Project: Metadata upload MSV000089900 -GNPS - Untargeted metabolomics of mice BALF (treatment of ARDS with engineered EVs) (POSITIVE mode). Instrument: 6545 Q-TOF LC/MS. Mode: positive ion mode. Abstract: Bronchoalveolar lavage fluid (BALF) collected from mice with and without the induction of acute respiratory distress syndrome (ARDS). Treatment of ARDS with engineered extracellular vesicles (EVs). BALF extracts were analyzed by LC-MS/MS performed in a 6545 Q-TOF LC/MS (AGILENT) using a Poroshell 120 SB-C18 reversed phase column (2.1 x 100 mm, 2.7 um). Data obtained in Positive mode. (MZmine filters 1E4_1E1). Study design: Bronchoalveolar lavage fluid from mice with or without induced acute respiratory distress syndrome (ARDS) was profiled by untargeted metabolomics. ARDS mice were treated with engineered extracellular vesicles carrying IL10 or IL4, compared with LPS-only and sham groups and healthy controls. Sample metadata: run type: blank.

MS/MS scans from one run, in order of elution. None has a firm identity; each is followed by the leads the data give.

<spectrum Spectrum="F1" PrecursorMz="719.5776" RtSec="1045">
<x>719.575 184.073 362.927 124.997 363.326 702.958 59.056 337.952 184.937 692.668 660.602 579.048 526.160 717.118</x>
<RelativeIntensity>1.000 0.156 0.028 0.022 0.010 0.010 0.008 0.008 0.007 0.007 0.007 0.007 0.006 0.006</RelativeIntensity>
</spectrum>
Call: A weak lead: PC O-32:1, C40H80NO7P, [M+H]+. The selected precursor is its M+1 isotope peak. Confidence 0.53.

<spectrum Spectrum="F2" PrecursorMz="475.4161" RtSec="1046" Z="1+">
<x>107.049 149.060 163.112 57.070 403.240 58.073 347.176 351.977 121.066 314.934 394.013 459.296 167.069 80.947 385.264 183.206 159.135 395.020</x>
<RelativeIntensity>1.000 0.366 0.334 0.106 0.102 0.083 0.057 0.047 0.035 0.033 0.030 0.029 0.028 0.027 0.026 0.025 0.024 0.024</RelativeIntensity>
<ion>"C7H7O+" "C9H9O2+" "C11H15O+" "C4H9+" "" "" "" "" "" "" "" "" "" "" "" "" "" ""</ion>
</spectrum>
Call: Tentatively octadecyl 3-(3-tert-butyl-4-hydroxyphenyl)propanoate, CCCCCCCCCCCCCCCCCCOC(=O)CCc1ccc(O)c(C(C)(C)C)c1 or a related isomer (C31H54O3, [M+H]+). Class: Fatty Acyls. Confidence 0.52.
Ranked candidates for C31H54O3 [M+H]+: octadecyl 3-(3-tert-butyl-4-hydroxyphenyl)propanoate, CCCCCCCCCCCCCCCCCCOC(=O)CCc1ccc(O)c(C(C)(C)C)c1 (0.40) | tetradecyl 3-(3,5-ditert-butyl-4-hydroxyphenyl)propanoate, CCCCCCCCCCCCCCOC(=O)CCc1cc(C(C)(C)C)c(O)c(C(C)(C)C)c1 (0.04) | none of these (0.56)

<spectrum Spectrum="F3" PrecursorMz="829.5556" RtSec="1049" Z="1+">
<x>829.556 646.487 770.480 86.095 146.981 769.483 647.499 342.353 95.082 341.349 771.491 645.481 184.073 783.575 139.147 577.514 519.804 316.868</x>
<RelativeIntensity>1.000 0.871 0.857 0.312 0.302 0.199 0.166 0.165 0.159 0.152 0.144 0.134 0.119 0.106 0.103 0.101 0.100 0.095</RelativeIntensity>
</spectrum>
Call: Precursor loses C3H9N to 770.480. No formula scored well. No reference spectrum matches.

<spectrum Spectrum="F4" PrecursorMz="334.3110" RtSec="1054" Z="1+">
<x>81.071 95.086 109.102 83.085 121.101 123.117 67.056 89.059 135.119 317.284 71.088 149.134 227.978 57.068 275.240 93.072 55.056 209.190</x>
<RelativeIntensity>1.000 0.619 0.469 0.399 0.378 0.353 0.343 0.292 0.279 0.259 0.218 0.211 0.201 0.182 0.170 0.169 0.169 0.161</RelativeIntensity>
<ion>"C6H9+" "C7H11+" "C8H13+" "C6H11+" "C9H13+" "C9H15+" "C5H7+" "" "" "C22H37O+ (NH3 lost)" "" "" "" "C4H9+" "C19H31O+ (C3H9N lost)" "C7H9+" "C4H7+" "C14H25O+"</ion>
</spectrum>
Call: Tentative composition C22H40NO+. Confidence 0.72.

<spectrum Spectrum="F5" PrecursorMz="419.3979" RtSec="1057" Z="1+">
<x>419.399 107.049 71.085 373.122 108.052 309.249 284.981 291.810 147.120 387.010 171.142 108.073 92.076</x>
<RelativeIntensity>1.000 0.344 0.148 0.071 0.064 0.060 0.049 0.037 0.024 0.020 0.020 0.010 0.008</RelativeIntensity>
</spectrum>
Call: Composition C25H52N2NaO+; not identified further. Another ion of the same compound would help confirm this.

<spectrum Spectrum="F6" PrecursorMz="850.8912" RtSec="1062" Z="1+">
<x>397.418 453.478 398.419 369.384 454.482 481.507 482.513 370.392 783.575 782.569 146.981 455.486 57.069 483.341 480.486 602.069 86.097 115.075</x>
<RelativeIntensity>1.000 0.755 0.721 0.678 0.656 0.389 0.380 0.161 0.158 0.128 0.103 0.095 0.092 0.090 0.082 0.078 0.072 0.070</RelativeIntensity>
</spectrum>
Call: No formula scored well. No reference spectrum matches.

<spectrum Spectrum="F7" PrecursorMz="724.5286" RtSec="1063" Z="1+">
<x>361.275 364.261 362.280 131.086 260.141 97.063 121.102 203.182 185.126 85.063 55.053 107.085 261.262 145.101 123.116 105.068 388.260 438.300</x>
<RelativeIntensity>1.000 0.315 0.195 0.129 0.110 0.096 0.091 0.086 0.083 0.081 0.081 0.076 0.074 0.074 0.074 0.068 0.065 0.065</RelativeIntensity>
<ion>"C23H37O3+" "" "" "C10H11+" "" "C6H9O+" "C9H13+" "C15H23+" "" "C5H9O+" "C4H7+" "C8H11+" "" "C11H13+" "C9H15+" "C8H9+" "" "C21H45NO6P+"</ion>
</spectrum>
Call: Ion C41H75NO7P+, likely [M+H]+ of C41H74NO7P; structure open. Confidence 0.99.

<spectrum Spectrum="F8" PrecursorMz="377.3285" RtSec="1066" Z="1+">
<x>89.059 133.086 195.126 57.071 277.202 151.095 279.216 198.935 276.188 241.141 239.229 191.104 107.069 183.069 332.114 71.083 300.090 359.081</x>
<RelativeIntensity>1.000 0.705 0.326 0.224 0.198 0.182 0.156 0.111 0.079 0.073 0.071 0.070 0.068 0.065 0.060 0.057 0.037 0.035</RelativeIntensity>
<ion>"" "" "" "C4H9+" "C14H29O5+" "C6H15O4+" "C14H31O5+ (C7H14 lost)" "" "" "" "" "" "C4H11O3+" "" "" "" "" ""</ion>
</spectrum>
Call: Ion C21H45O5+, likely [M+H]+ of C21H44O5; structure open. Confidence 0.71.
Ranked candidates for C21H44O5 [M+H]+: 2-[2-[2-(2-tridecoxyethoxy)ethoxy]ethoxy]ethanol, CCCCCCCCCCCCCOCCOCCOCCOCCO (0.44) | none of these (0.56)
